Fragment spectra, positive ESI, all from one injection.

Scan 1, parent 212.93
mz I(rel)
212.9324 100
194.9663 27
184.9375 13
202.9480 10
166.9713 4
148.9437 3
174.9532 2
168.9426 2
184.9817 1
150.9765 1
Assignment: Reads as inorganic or metal-containing ion. Confidence 0.80. Observed at 0.6 min.

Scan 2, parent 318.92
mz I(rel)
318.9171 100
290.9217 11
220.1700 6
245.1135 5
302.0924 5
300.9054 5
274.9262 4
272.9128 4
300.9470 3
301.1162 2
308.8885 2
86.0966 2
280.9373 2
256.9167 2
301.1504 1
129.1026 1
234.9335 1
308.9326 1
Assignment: Reads as inorganic or metal-containing ion. Confidence 0.80. Observed at 0.6 min.

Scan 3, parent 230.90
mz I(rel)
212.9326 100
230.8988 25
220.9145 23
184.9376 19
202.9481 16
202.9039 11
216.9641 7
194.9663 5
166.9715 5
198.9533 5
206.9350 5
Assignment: Reads as inorganic or metal-containing ion. Confidence 0.80. Observed at 0.7 min.

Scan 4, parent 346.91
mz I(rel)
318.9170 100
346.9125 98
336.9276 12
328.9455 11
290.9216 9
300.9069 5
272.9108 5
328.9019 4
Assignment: Reads as inorganic or metal-containing ion. Confidence 0.80. Observed at 0.6 min.

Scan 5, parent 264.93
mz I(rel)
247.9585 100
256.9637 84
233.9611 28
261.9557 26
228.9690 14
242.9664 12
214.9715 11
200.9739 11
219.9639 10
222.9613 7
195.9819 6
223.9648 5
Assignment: Reads as inorganic or metal-containing ion. Confidence 0.80. Observed at 0.5 min.

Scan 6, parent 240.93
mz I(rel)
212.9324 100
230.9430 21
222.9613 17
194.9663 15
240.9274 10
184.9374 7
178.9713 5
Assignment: Reads as inorganic or metal-containing ion. Confidence 0.80. Observed at 0.6 min.

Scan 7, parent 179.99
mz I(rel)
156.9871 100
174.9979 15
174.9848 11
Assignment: Reads as inorganic or metal-containing ion. Confidence 0.80. Observed at 0.5 min.

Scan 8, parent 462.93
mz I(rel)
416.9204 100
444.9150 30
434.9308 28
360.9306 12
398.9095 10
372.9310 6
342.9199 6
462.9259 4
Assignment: Reads as inorganic or metal-containing ion. Confidence 0.80. Observed at 0.6 min.

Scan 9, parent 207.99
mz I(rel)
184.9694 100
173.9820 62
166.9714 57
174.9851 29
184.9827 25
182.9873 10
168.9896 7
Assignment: Reads as inorganic or metal-containing ion. Confidence 0.80. Observed at 0.5 min.

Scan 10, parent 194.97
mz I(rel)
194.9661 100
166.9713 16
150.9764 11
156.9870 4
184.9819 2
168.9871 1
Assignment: Reads as inorganic or metal-containing ion. Confidence 0.80. Observed at 0.6 min.

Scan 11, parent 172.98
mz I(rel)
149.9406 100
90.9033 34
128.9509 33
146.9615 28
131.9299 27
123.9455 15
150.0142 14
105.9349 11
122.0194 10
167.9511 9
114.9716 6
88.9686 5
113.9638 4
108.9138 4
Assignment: Reads as inorganic or metal-containing ion. Confidence 0.80. Observed at 0.7 min.

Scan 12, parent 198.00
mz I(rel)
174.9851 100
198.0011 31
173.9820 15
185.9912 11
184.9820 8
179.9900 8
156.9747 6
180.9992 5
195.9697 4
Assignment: Reads as inorganic or metal-containing ion. Confidence 0.80. Observed at 0.5 min.

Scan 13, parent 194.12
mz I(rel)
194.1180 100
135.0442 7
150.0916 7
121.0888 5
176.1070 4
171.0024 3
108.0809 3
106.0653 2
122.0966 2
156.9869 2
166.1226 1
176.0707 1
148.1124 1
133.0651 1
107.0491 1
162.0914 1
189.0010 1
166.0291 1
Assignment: No formula scored well. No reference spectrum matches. Observed at 0.7 min.

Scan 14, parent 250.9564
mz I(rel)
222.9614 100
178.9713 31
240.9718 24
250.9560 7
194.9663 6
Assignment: Reads as inorganic or metal-containing ion. Confidence 0.80. Observed at 0.7 min.

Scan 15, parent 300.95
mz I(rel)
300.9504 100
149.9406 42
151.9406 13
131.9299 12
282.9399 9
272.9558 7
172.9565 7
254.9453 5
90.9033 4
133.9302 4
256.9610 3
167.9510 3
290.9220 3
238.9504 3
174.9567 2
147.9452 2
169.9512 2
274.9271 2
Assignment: Reads as inorganic or metal-containing ion. Confidence 0.80. Observed at 0.6 min.

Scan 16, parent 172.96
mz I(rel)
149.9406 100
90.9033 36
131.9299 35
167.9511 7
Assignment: Reads as inorganic or metal-containing ion. Confidence 0.80. Observed at 0.6 min.

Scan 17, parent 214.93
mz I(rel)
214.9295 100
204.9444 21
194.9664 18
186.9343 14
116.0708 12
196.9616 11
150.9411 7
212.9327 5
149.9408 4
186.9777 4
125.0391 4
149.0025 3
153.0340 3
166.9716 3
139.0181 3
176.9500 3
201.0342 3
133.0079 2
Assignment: Reads as inorganic or metal-containing ion. Confidence 0.80. Observed at 0.6 min.

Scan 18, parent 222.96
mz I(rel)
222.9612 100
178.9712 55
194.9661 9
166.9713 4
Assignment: Reads as inorganic or metal-containing ion. Confidence 0.80. Observed at 0.5 min.

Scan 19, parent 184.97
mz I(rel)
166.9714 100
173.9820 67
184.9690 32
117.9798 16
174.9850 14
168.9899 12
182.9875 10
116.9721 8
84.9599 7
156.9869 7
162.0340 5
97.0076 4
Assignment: Reads as inorganic or metal-containing ion. Confidence 0.65. Observed at 0.5 min.

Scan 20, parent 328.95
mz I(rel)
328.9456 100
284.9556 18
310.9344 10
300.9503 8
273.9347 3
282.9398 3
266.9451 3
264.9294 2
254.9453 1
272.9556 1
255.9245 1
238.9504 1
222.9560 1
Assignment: Reads as inorganic or metal-containing ion. Confidence 0.80. Observed at 0.6 min.

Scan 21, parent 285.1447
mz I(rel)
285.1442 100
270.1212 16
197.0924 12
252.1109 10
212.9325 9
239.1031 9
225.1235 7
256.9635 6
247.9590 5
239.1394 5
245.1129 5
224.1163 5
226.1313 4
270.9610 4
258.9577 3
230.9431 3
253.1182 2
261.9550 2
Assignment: No formula scored well. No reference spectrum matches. Observed at 0.7 min.

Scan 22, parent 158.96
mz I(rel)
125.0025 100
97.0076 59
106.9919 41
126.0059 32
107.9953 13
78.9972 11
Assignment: Reads as inorganic or metal-containing ion. This scan alone may not settle the call. Confidence 0.78. Observed at 0.5 min.

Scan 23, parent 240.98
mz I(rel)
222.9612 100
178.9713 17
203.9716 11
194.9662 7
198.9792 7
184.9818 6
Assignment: Reads as inorganic or metal-containing ion. Confidence 0.80. Observed at 0.6 min.

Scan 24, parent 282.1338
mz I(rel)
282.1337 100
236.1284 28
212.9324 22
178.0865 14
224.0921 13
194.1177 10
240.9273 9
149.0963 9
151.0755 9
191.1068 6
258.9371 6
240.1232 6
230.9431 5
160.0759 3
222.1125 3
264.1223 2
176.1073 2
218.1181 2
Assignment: Low-mass fragments fit 149.0963 C10H13O+. No formula scored well. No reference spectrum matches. Observed at 0.7 min.

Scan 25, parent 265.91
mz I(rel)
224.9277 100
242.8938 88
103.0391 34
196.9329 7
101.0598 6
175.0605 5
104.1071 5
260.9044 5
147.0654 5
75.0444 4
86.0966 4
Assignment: Reads as inorganic or metal-containing ion. This scan alone may not settle the call. Confidence 0.78. Observed at 0.6 min.

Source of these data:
Study organism: Pseudonitzschia
Acquired on: Q-Exactive
Material: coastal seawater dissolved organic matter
Extract: unfiltered
Setting: coastal seawater site
Title: Pseudonitzschia Metabolomes
Tags: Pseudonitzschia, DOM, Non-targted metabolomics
